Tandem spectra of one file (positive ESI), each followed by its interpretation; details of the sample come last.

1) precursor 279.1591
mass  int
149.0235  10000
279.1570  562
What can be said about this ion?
C16H23O4+; most likely C16H22O4 as [M+H]+. No structure assigned. Likely class: Benzene and substituted derivatives. Estimated probability 0.78. Retention 13.9 min.
Ranked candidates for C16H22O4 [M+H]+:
- Dibutyl phthalate, CCCCOC(=O)c1ccccc1C(=O)OCCCC (0.30)
- Octyl hydrogen phthalate, CCCCCCCCOC(=O)c1ccccc1C(=O)O (0.07)
- Diisobutyl phthalate, CC(C)COC(=O)c1ccccc1C(=O)OCC(C)C (0.07)
- other (0.56)

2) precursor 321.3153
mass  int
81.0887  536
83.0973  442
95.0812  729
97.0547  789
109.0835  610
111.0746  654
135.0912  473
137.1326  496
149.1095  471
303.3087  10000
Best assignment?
Ion formula C22H41O+; adduct and structure open. A better scan would help confirm this. Retention 13.8 min.

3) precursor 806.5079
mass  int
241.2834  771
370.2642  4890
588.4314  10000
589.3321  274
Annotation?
C48H69N3NaO6+; most likely C48H69N3O6 as [M+Na]+. No structure assigned. Likely class: Benzene and substituted derivatives. A better scan would help confirm this. Estimated probability 0.75. Retention 14.2 min.
Ranked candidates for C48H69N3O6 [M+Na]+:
- Irganox 3114, CC(C)(C)c1cc(Cn2c(=O)n(Cc3cc(C(C)(C)C)c(O)c(C(C)(C)C)c3)c(=O)n(Cc3cc(C(C)(C)C)c(O)c(C(C)(C)C)c3)c2=O)cc(C(C)(C)C)c1O (0.30)
- other (0.70)

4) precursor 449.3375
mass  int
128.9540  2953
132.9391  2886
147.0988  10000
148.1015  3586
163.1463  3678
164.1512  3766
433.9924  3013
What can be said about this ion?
Ion formula C26H45N2O4+; adduct and structure open. A better scan would help confirm this. Retention 13.3 min.

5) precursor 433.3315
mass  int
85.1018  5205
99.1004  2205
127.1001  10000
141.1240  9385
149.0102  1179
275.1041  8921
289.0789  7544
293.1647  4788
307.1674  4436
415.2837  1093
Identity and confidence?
Best ion formula, uncertain: C27H45O4+. A better scan would help confirm this. Some main peaks are unassigned, so the spectrum may be mixed. Retention 14.0 min.

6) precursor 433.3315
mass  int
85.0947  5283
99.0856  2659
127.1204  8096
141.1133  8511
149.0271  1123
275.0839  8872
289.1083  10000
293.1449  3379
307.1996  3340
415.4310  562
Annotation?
Best ion formula, uncertain: C27H45O4+. A better scan would help confirm this. Some main peaks are unassigned, so the spectrum may be mixed. Retention 14.2 min.

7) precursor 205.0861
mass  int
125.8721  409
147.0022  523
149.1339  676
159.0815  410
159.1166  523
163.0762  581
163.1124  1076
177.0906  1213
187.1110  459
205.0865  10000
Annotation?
Losses from the precursor: CO to 177.0906, C2H2O to 163.0762, CH2O2 to 159.0815. Best ion formula, uncertain: C12H13O3+. A better scan would help confirm this. Retention 13.0 min.

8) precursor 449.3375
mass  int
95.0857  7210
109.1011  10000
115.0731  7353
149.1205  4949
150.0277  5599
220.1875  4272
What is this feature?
Best ion formula, uncertain: C26H45N2O4+. A better scan would help confirm this. Estimated probability 0.85. Retention 14.1 min.

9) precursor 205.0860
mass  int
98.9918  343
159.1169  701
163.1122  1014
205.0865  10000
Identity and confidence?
Ion formula C12H13O3+; adduct and structure open. A better scan would help confirm this. Retention 13.2 min.

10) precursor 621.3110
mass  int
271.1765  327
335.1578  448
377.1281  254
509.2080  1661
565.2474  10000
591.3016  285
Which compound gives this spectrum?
C33H51O7P2+; most likely C33H50O7P2 as [M+H]+. No structure assigned. A better scan would help confirm this. Estimated probability 0.79. Retention 13.0 min.
Ranked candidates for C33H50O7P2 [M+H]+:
- CC(C)(C)c1ccc(OP2OCC3(CO2)COP(=O)(Oc2ccc(C(C)(C)C)cc2C(C)(C)C)OC3)c(C(C)(C)C)c1 (0.26)
- CC(C)(C)c1ccc(OP2(=O)OCC3(CO2)COP(=O)(c2ccc(C(C)(C)C)cc2C(C)(C)C)OC3)c(C(C)(C)C)c1 (in silico) (0.03)
- other (0.71)

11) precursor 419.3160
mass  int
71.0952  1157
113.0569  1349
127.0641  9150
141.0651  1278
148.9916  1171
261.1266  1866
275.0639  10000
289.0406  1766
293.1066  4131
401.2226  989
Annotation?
Ion formula C26H43O4+; adduct and structure open. A better scan would help confirm this. Some main peaks are unassigned, so the spectrum may be mixed. Retention 13.1 min.

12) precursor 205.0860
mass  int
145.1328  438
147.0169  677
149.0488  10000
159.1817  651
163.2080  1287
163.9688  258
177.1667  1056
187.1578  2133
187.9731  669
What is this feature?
Best ion formula, uncertain: C12H13O3+. A better scan would help confirm this. Some main peaks are unassigned, so the spectrum may be mixed. Retention 13.4 min.

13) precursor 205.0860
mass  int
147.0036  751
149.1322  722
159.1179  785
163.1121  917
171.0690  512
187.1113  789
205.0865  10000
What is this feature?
Ion formula C12H13O3+; adduct and structure open. A better scan would help confirm this. Retention 13.9 min.

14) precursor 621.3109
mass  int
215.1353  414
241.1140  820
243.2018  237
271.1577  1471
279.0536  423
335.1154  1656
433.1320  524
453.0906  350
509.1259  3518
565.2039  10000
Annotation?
Ion formula C33H51O7P2+; adduct and structure open. A better scan would help confirm this. Some main peaks are unassigned, so the spectrum may be mixed. Retention 13.3 min.

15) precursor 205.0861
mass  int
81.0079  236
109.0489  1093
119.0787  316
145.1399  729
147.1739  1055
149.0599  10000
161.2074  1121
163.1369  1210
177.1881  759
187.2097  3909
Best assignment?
Best ion formula, uncertain: C12H13O3+. A better scan would help confirm this. Estimated probability 0.80. Retention 13.0 min.

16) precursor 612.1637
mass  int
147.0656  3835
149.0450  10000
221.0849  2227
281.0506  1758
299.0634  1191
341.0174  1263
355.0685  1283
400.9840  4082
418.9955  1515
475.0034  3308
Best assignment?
Low-mass fragments fit 149.0450 C5H9O5+, 147.0656 C6H11O4+. Formula: undetermined. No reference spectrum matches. Retention 14.0 min.

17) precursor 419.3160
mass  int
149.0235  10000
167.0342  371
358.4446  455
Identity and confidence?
Best ion formula, uncertain: C26H43O4+. Estimated probability 0.54. Retention 13.1 min.
Ranked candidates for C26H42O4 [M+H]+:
- Diisononyl phthalate, CC(C)CCCCCCOC(=O)c1ccccc1C(=O)OCCCCCCC(C)C (0.30)
- other (0.70)

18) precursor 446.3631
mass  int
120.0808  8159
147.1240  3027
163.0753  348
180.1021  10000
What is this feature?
[M+H]+ of C28H47NO3; a weak lead is 2-(octadecanoylamino)-4-phenylbutanoic acid, CCCCCCCCCCCCCCCCCC(=O)NC(CCc1ccccc1)C(=O)O or something close to it. Likely class: Carboxylic acids and derivatives. Estimated probability 0.51. Retention 13.5 min.

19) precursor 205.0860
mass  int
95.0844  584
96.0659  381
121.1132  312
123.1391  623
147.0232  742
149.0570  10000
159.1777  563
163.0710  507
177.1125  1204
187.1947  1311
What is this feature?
Best ion formula, uncertain: C12H13O3+. A better scan would help confirm this. Some main peaks are unassigned, so the spectrum may be mixed. Retention 13.2 min.

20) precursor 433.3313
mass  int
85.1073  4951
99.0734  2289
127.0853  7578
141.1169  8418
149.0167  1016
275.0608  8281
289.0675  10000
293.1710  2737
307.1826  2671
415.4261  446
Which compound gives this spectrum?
Best ion formula, uncertain: C27H45O4+. A better scan would help confirm this. Some main peaks are unassigned, so the spectrum may be mixed. Retention 14.3 min.

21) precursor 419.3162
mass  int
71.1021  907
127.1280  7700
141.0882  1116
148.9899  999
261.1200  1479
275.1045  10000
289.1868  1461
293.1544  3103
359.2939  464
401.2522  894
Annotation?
Ion formula C26H43O4+; adduct and structure open. A better scan would help confirm this. Some main peaks are unassigned, so the spectrum may be mixed. Retention 13.3 min.

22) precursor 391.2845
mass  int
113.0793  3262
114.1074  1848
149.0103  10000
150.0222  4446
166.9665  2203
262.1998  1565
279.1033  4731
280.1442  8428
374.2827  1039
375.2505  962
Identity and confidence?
Best ion formula, uncertain: C24H39O4+. A better scan would help confirm this. Some main peaks are unassigned, so the spectrum may be mixed. Retention 12.9 min.

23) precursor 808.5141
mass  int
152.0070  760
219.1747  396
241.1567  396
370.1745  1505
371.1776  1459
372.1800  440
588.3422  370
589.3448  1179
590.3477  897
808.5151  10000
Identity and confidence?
Best ion formula, uncertain: C48H69N3NaO6+. What was isolated is the M+2 isotope of that ion. Estimated probability 0.69. Retention 14.3 min.

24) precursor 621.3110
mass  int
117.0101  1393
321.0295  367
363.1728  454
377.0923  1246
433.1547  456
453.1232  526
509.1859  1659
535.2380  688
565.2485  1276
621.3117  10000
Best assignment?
Losses from the precursor: C4H8 to 565.2485. Assigned ions: 565.2485 C29H43O7P2+, 509.1859 C25H35O7P2+. [M+H]+ of C33H50O7P2; best candidate, uncertain: CC(C)(C)c1ccc(OP2OCC3(CO2)COP(=O)(Oc2ccc(C(C)(C)C)cc2C(C)(C)C)OC3)c(C(C)(C)C)c1. Estimated probability 0.55. Retention 13.0 min.
Ranked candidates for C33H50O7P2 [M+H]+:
- CC(C)(C)c1ccc(OP2OCC3(CO2)COP(=O)(Oc2ccc(C(C)(C)C)cc2C(C)(C)C)OC3)c(C(C)(C)C)c1 (0.55)
- other (0.45)

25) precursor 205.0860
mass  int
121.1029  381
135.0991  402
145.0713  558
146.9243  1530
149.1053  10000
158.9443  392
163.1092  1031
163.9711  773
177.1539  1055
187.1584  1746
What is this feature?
Ion formula C12H13O3+; adduct and structure open. A better scan would help confirm this. Some main peaks are unassigned, so the spectrum may be mixed. Retention 14.0 min.

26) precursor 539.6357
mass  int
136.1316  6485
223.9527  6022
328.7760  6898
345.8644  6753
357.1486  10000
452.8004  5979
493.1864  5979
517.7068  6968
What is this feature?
Likely inorganic or metal-containing ion. Estimated probability 0.65. Retention 13.1 min.

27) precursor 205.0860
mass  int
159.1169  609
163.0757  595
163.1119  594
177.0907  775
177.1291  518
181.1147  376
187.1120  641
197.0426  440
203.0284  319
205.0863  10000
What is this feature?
Losses from the precursor: CO to 177.0907, C2H2O to 163.0757. Best ion formula, uncertain: C12H13O3+. A better scan would help confirm this. Retention 13.4 min.

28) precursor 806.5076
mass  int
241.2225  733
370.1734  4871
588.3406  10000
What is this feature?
[M+Na]+ of C48H69N3O6; best candidate, uncertain: Irganox 3114, CC(C)(C)c1cc(Cn2c(=O)n(Cc3cc(C(C)(C)C)c(O)c(C(C)(C)C)c3)c(=O)n(Cc3cc(C(C)(C)C)c(O)c(C(C)(C)C)c3)c2=O)cc(C(C)(C)C)c1O. Likely class: Benzene and substituted derivatives. Estimated probability 0.68. Retention 14.4 min.
Ranked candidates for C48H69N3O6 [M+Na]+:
- Irganox 3114, CC(C)(C)c1cc(Cn2c(=O)n(Cc3cc(C(C)(C)C)c(O)c(C(C)(C)C)c3)c(=O)n(Cc3cc(C(C)(C)C)c(O)c(C(C)(C)C)c3)c2=O)cc(C(C)(C)C)c1O (0.68)
- CC(C)(C)c1cc(Cn2c(=O)n(Cc3cc(C(C)(C)C)c(O)c(C(C)(C)C)c3)c(=O)n(Cc3cc(C(C)(C)C)c(O)c(C(C)(C)CO)c3)c2=O)cc(C(C)(C)C)c1 (in silico) (0.04)
- other (0.28)

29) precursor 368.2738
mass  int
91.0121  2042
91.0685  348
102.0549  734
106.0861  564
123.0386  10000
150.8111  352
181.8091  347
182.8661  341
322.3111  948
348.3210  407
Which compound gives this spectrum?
Low-mass fragments fit 106.0861 C4H12NO2+, 102.0549 C4H8NO2+. Formula: undetermined. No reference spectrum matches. Retention 13.6 min.

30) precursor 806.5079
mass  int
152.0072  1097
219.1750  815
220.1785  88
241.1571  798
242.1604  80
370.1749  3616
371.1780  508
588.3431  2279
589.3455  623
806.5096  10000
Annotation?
Main product ions: 370.1749 C18H25N3NaO4+, 219.1750 C15H23O+, 152.0072 C3H3N3NaO3+. [M+Na]+ of C48H69N3O6; a weak lead is CC(C)Cc1cc(Cn2c(=O)n(Cc3cc(CC(C)C)c(O)c(C(C)(C)C)c3)c(=O)n(Cc3cc(CC(C)C)c(O)c(C(C)(C)C)c3)c2=O)cc(C(C)(C)C)c1O or something close to it. Likely class: Benzene and substituted derivatives. Estimated probability 0.50. Retention 14.2 min.
Ranked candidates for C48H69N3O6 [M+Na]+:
- Irganox 3114, CC(C)(C)c1cc(Cn2c(=O)n(Cc3cc(C(C)(C)C)c(O)c(C(C)(C)C)c3)c(=O)n(Cc3cc(C(C)(C)C)c(O)c(C(C)(C)C)c3)c2=O)cc(C(C)(C)C)c1O (0.30)
- CC(C)Cc1cc(Cn2c(=O)n(Cc3cc(CC(C)C)c(O)c(C(C)(C)C)c3)c(=O)n(Cc3cc(CC(C)C)c(O)c(C(C)(C)C)c3)c2=O)cc(C(C)(C)C)c1O (0.03)
- other (0.67)

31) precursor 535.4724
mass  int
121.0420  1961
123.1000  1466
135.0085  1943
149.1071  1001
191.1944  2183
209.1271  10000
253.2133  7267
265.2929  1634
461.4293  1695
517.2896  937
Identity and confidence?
Ion formula C34H63O4+; adduct and structure open. A better scan would help confirm this. Retention 13.8 min.

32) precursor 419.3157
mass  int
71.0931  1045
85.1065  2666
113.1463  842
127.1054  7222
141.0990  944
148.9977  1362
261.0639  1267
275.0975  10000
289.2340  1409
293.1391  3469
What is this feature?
Ion formula C26H43O4+; adduct and structure open. A better scan would help confirm this. Some main peaks are unassigned, so the spectrum may be mixed. Retention 13.5 min.

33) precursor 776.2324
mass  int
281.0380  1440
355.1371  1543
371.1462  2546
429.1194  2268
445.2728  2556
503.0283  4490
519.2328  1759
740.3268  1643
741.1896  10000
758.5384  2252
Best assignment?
Likely siloxane background ion. A better scan would help confirm this. Estimated probability 0.93. Retention 13.9 min.

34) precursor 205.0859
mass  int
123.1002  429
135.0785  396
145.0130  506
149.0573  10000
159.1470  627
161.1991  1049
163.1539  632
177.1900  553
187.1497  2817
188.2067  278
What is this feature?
Ion formula C12H13O3+; adduct and structure open. A better scan would help confirm this. Some main peaks are unassigned, so the spectrum may be mixed. Retention 13.7 min.

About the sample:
MS platform: LTQ Velos ETD
This injection: run type: pooled QC; method: lipidomics LC-MS/MS positive mode
Title: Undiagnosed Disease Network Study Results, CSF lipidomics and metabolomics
